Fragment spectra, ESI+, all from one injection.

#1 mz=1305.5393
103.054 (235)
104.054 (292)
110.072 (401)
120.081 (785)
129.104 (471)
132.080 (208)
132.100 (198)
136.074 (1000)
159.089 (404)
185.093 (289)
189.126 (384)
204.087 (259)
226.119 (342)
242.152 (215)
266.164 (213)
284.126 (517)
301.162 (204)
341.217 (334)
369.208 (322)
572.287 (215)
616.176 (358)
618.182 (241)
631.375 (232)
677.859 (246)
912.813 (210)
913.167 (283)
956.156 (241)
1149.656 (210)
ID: Small ions: 132.080 C9H10N+, 103.054 C8H7+. Observed at 7.2 min.

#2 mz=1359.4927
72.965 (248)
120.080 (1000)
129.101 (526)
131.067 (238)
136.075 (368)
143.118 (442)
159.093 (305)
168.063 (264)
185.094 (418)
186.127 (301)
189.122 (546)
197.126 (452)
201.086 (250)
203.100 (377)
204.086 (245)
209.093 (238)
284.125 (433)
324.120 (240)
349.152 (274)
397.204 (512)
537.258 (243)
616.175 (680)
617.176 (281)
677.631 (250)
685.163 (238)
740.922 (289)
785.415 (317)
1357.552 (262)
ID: Small ions: 143.118 C7H15N2O+. Observed at 7.2 min.

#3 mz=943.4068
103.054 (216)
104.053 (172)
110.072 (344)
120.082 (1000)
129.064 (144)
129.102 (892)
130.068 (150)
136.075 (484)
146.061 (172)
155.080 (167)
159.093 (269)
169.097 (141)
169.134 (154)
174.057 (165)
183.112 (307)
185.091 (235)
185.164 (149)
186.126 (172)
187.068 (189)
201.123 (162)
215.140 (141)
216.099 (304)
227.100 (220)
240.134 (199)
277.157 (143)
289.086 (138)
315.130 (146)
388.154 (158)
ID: Small ions: 103.054 C8H7+. Observed at 7.6 min.

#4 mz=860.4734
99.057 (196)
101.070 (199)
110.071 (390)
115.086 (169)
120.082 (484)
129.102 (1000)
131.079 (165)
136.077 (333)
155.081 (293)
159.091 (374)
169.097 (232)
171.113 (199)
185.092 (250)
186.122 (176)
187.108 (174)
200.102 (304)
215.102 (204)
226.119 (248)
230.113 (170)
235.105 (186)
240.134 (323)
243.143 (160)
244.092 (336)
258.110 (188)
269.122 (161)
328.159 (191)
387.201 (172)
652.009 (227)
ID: Small ions: 115.086 C5H11N2O+, 101.070 C4H9N2O+. Observed at 7.6 min.

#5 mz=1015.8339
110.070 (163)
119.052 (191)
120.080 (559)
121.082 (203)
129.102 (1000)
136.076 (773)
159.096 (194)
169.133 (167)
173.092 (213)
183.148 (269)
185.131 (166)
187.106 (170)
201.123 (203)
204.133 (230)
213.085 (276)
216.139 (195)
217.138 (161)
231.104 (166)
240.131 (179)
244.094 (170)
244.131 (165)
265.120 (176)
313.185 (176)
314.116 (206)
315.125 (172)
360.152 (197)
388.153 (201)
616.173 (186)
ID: No confident match or formula. Observed at 7.6 min.

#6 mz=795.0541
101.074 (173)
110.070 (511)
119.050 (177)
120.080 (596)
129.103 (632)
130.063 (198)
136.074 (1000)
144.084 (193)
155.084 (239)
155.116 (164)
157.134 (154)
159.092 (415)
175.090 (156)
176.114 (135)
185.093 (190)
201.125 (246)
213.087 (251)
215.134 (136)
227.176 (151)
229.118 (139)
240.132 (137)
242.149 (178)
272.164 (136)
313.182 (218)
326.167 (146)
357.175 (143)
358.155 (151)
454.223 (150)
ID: Small ions: 157.134 C8H17N2O+. Observed at 7.6 min.

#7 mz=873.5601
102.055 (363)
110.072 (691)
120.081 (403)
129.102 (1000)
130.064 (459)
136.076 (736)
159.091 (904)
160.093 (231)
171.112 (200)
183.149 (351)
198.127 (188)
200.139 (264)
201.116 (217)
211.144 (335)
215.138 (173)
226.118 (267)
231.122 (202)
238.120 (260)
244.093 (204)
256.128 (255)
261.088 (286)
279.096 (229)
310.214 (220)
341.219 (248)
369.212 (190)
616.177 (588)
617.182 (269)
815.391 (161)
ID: Small ions: 102.055 C4H8NO2+. Observed at 7.3 min.

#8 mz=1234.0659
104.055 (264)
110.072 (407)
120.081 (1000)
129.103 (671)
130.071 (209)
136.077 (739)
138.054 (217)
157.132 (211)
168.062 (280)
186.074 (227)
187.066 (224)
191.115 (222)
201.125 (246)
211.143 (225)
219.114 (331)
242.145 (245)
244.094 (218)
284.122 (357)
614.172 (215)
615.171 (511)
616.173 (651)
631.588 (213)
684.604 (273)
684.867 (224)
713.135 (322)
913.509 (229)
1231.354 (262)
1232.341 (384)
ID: No annotation. Observed at 7.2 min.

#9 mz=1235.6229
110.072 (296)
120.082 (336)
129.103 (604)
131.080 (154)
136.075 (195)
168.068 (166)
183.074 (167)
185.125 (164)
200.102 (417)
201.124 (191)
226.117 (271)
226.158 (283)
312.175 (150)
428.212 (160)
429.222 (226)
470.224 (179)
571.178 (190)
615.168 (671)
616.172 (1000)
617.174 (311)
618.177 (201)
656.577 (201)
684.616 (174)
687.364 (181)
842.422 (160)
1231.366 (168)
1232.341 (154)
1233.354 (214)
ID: Small ions: 131.080 C5H11N2O2+. Observed at 7.5 min.

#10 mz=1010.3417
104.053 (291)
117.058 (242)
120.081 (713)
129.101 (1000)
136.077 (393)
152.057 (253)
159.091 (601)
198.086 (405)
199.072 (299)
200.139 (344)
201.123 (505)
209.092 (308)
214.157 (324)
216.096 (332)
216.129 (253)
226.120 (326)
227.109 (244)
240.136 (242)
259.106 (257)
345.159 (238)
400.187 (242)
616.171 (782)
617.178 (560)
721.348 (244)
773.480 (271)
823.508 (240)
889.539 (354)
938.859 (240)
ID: Small ions: 159.091 C10H11N2+. Observed at 7.2 min.

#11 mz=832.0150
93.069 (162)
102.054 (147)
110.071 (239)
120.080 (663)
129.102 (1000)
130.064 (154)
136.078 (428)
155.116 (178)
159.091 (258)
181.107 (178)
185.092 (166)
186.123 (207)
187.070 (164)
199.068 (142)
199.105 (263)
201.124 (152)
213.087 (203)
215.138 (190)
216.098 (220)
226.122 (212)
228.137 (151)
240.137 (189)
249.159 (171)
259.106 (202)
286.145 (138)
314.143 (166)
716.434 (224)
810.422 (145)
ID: Small ions: 159.091 C10H11N2+, 102.054 C4H8NO2+. Observed at 7.5 min.

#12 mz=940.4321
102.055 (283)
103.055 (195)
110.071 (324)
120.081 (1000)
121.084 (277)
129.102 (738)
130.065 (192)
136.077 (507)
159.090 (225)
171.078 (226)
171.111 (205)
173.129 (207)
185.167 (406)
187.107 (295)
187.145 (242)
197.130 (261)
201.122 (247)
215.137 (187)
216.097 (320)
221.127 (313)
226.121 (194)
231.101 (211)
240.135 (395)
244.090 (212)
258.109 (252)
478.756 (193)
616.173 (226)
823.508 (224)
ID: Small ions: 136.077 C8H10NO+, 130.065 C9H8N+, 103.055 C8H7+, 102.055 C4H8NO2+. Observed at 7.5 min.

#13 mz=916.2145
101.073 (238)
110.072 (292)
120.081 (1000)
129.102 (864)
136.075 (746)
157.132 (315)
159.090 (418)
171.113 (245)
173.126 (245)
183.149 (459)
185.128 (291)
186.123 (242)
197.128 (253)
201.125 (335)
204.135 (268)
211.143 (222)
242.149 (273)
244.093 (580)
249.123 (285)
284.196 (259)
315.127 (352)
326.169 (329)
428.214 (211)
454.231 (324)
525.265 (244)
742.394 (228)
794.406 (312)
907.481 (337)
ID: Not annotated. Observed at 7.6 min.

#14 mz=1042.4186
110.071 (499) <C5H8N3+>
120.080 (586)
129.102 (886)
130.064 (309)
132.077 (318) <C4H10N3O2+>
136.075 (1000) <C8H10NO+>
155.080 (304) <C7H11N2O2+>
159.093 (471)
183.148 (549)
185.128 (336) <C9H17N2O2+>
185.161 (465)
187.108 (368) <C8H15N2O3+>
196.071 (311)
197.049 (297) <C7H9N4OS+>
211.144 (327)
214.122 (277) <C14H16NO+>
226.119 (291)
231.098 (439)
288.098 (405)
300.160 (332)
313.182 (304)
341.137 (325)
366.134 (325)
388.151 (307)
405.165 (323)
616.176 (506)
700.344 (288)
710.373 (293)
ID: [M+H]+ of C45H63N13O12S2; a weak lead is Ornipressin, NCCCC(NC(=O)C1CCCN1C(=O)C1CSSCC(N)C(=O)NC(Cc2ccc(O)cc2)C(=O)NC(Cc2ccccc2)C(=O)NC(CCC(N)=O)C(=O)NC(CC(N)=O)C(=O)N1)C(=O)NCC(N)=O or something close to it. Likely class: Carboxylic acids and derivatives. Observed at 7.6 min.
Possible structures for C45H63N13O12S2 [M+H]+ (probability): Ornipressin, NCCCC(NC(=O)C1CCCN1C(=O)C1CSSCC(N)C(=O)NC(Cc2ccc(O)cc2)C(=O)NC(Cc2ccccc2)C(=O)NC(CCC(N)=O)C(=O)NC(CC(N)=O)C(=O)N1)C(=O)NCC(N)=O, p=58% | none of these, p=42%

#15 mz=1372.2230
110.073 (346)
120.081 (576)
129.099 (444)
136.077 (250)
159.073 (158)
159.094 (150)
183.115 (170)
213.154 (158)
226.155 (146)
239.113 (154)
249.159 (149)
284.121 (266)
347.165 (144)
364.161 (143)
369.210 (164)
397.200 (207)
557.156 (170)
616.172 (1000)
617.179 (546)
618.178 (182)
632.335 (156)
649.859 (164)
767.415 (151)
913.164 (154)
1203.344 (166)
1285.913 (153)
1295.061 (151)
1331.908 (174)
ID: No annotation. Observed at 7.3 min.

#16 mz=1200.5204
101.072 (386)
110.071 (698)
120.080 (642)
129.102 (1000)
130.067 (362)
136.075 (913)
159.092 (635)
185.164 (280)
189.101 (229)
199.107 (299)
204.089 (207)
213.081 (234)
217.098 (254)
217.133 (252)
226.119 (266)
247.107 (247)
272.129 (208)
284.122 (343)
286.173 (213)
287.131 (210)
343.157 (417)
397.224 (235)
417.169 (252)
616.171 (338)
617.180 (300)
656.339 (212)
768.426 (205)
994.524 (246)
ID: Small ions: 101.072 C4H9N2O+. Observed at 7.6 min.

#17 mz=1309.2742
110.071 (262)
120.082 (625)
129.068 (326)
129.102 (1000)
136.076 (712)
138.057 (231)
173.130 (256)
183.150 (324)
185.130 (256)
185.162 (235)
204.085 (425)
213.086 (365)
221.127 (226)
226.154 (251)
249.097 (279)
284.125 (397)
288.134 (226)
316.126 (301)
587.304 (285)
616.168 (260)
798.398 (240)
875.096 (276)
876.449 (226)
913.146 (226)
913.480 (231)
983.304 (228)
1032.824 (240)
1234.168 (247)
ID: Small ions: 136.076 C8H10NO+. Observed at 7.6 min.

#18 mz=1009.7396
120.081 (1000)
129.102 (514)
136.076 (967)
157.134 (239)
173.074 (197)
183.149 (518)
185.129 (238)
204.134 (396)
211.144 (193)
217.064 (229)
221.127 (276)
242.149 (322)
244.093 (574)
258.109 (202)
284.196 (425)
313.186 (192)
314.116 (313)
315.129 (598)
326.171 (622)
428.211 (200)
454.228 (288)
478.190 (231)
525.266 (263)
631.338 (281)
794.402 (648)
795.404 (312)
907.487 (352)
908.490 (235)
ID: Small ions: 157.134 C8H17N2O+. Observed at 7.3 min.

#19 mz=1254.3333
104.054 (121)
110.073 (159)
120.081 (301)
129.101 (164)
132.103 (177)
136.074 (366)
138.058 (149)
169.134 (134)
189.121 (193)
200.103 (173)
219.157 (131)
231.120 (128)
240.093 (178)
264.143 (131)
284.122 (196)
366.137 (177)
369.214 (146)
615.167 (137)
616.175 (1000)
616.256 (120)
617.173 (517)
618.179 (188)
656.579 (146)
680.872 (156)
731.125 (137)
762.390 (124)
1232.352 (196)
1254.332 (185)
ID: Small ions: 169.134 C9H17N2O+, 132.103 C6H14NO2+. Observed at 7.4 min.

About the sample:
Species: Homo sapiens
Instrument: maXis
Method: aqueous extract, maXis
Material: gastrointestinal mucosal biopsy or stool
Title: Human dataset
